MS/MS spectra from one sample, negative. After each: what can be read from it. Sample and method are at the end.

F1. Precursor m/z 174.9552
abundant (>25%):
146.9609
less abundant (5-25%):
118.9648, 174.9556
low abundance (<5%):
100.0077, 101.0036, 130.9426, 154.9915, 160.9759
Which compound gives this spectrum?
Reads as inorganic or metal-containing ion. A better scan would help confirm this. (p = 0.78). tR 7.4 min. CE 30.

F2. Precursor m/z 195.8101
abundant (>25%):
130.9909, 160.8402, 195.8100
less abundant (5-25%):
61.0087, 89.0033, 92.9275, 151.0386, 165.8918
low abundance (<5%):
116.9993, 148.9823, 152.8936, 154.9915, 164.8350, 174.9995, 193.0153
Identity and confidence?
Reads as inorganic or metal-containing ion. A better scan would help confirm this. (p = 0.78) The spectrum may be mixed. tR 7.4 min. CE 30.

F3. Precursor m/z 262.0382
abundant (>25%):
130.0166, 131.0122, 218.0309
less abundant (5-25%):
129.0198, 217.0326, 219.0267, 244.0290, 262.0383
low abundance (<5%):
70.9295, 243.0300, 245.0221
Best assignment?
Reads as metal adduct ion. (p = 0.60). tR 7.4 min. CE 30.

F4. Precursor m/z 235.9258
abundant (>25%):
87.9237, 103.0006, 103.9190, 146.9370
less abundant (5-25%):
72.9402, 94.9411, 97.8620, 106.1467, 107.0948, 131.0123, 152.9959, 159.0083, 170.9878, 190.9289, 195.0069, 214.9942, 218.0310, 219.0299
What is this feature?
Reads as inorganic or metal-containing ion. (p = 0.80). tR 7.4 min. CE 30.

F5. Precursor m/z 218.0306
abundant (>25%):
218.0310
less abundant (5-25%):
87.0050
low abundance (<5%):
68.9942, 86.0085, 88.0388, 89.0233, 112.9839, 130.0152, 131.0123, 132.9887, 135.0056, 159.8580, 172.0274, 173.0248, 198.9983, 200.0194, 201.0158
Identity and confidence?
Neutral losses: H2O to 200.0194. No formula scored well. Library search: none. tR 7.5 min. CE 30.

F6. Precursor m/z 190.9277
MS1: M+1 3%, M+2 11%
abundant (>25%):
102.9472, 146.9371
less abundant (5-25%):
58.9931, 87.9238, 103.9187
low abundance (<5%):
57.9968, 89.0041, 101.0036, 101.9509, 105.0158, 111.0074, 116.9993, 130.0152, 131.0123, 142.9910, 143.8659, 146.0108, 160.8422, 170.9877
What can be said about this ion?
Reads as inorganic or metal-containing ion. (p = 0.80). tR 7.5 min. CE 30.

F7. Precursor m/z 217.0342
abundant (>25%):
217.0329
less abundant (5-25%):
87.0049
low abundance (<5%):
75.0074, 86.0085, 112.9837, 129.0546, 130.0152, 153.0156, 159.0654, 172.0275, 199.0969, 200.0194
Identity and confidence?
No formula scored well. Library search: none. tR 7.5 min. CE 30.

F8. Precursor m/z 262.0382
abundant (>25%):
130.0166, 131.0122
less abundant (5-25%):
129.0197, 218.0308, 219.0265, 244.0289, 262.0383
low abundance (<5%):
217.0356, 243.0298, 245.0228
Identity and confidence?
Reads as metal adduct ion. (p = 0.60). tR 7.6 min. CE 30.

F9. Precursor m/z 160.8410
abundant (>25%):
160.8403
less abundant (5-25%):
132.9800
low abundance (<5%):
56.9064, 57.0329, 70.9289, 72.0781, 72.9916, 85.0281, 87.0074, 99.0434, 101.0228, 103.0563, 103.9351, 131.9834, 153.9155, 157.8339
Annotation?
Reads as inorganic or metal-containing ion. A better scan would help confirm this. (p = 0.78). tR 7.6 min. CE 30.

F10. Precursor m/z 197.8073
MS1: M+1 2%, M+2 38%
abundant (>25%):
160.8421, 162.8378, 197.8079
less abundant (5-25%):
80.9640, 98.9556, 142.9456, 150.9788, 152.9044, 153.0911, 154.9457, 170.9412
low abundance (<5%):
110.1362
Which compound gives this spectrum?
Reads as inorganic or metal-containing ion. (p = 0.80). tR 7.6 min. CE 30.

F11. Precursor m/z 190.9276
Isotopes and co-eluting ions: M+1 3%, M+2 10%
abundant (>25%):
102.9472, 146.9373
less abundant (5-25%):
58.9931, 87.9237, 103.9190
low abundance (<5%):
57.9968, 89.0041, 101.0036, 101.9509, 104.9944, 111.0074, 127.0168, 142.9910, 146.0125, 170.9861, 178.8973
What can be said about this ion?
Reads as inorganic or metal-containing ion. (p = 0.80). tR 7.7 min. CE 30.

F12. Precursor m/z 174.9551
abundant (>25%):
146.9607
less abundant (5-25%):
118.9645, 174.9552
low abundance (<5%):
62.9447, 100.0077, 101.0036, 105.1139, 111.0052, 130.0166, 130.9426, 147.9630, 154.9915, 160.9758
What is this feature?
Probably not a sample metabolite as such: calcium adduct ion, CaC3H3O6-. A better scan would help confirm this. (p = 0.83). tR 7.7 min. CE 30.

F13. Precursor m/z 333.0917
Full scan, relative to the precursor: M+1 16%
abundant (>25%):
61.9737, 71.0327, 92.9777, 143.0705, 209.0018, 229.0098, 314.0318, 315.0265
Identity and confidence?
Tentative composition C16H17N2O4S-. Another ion of the same compound would help confirm this. tR 7.7 min. CE 30.

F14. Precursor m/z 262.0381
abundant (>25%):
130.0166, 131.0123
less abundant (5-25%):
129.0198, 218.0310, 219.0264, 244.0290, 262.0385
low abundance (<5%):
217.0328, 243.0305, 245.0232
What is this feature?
Reads as metal adduct ion. (p = 0.60). tR 7.8 min. CE 30.

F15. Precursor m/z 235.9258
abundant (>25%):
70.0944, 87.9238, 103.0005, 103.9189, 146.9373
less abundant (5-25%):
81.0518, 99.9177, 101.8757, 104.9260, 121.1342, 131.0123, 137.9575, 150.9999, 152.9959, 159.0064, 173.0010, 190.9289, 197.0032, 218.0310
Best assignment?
Reads as inorganic or metal-containing ion. (p = 0.80). tR 7.8 min. CE 30.

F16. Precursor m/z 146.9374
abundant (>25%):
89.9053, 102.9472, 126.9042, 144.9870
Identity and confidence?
Reads as inorganic or metal-containing ion. (p = 0.65). tR 7.8 min. CE 30.

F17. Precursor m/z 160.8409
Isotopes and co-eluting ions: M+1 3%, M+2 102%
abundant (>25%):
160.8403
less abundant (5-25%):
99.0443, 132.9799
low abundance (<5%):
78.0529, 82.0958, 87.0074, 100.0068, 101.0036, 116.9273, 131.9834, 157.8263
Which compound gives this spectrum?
Reads as inorganic or metal-containing ion. A better scan would help confirm this. (p = 0.78). tR 7.8 min. CE 30.

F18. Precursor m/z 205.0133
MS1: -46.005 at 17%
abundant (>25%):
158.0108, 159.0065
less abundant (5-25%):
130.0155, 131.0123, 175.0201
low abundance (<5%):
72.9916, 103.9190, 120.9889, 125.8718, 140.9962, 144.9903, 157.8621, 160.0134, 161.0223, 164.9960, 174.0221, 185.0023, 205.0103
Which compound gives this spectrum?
Neutral losses: CH2O2 to 159.0065, C2H2O3 to 131.0123. Formula candidates: C5H6ClN4O3- 0.78. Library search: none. tR 7.9 min. CE 30.

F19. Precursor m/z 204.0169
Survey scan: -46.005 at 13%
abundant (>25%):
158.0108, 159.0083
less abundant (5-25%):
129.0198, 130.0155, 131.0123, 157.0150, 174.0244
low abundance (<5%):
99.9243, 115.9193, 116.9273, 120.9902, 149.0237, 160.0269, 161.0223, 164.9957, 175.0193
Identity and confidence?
Neutral losses: CH2O2 to 158.0108, C2H2O3 to 130.0155. No formula scored well. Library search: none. tR 7.9 min. CE 30.

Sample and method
Organism or sample type: Homo sapiens
Acquired on: Agilent 6545 QTOF
Preparation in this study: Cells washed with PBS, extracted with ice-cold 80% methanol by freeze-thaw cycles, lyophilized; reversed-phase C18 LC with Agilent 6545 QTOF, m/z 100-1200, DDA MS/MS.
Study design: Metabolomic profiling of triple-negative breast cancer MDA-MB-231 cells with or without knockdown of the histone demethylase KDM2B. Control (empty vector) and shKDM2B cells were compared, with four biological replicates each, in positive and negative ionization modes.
Sample metadata: strain: MDA-MB-231; extract: 80% methanol; genotype: KDM2B knockdown (shKDM2B); material: breast cancer cells
Dataset: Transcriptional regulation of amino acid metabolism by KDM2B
